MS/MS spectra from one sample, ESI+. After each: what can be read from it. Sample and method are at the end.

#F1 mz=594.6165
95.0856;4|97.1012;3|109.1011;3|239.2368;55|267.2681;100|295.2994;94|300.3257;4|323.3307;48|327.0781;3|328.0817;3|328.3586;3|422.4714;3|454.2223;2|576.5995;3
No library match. Candidate ion formulas, none certain: C39H80NO2+ (score 0.62, explains 86%). RT 3924 s.

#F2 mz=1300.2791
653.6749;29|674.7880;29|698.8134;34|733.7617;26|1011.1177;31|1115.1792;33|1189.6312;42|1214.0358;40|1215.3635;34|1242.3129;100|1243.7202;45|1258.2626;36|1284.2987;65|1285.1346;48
Tentative composition C84H167N2O6+. This ion alone may not settle the call. Some main peaks are unassigned, so the spectrum may be mixed. RT 3931 s.

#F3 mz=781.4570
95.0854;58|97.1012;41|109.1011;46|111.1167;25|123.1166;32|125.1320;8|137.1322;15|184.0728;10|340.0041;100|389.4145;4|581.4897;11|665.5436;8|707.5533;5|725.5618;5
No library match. No formula scored well. Small ions: 137.1322 C10H17+, 125.1320 C9H17+, 123.1166 C9H15+, 111.1167 C8H15+, 109.1011 C8H13+, 97.1012 C7H13+, 95.0854 C7H11+. RT 3928 s.

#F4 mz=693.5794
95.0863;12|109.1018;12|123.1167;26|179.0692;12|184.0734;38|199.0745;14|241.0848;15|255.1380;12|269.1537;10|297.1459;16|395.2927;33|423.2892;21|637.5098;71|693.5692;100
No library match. No formula scored well. Small ions: 123.1167 C9H15+, 109.1018 C8H13+, 95.0863 C7H11+. RT 3921 s.

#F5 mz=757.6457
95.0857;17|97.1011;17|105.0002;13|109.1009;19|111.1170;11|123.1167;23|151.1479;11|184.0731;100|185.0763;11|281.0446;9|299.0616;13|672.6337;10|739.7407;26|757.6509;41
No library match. No formula scored well. Small ions: 151.1479 C11H19+, 123.1167 C9H15+, 111.1170 C8H15+, 109.1009 C8H13+, 97.1011 C7H13+, 95.0857 C7H11+. RT 3929 s.

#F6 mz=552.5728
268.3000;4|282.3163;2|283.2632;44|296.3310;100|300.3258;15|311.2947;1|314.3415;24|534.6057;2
Tentative composition C36H74NO2+. Confidence 0.89. RT 3921 s.

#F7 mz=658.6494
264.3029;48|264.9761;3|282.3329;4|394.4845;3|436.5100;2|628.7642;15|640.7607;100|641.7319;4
Ion formula C44H84NO2+; adduct and structure open. A better scan would help confirm this. Some main peaks are unassigned, so the spectrum may be mixed. RT 3918 s.

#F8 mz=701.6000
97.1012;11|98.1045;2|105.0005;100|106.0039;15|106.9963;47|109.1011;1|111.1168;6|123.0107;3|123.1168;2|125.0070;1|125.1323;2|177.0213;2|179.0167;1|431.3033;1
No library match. No formula scored well. Small ions: 111.1168 C8H15+, 97.1012 C7H13+. RT 3937 s.

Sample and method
Species: Homo sapiens
Instrument: LTQ Orbitrap Velos
Sample metadata: method: lipidomics LC-MS/MS, HSST3 column, positive mode; time: 36 h; material: primary lung fibroblasts; treatment: mock infection (control)
Title: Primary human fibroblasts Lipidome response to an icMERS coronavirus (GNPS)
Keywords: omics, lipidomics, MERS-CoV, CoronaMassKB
